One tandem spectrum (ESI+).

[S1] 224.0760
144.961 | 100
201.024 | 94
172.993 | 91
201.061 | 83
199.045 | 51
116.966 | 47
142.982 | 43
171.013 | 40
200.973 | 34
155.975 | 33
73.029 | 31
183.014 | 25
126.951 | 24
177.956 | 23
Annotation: Small ions: 73.029 C3H5O2+. RT 66 s.

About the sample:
MS platform: Q Exactive
Study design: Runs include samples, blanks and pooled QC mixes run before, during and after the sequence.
Project: Laboratory UC Berkeley Metabolomics
Tags: metabolomics, LC/MS
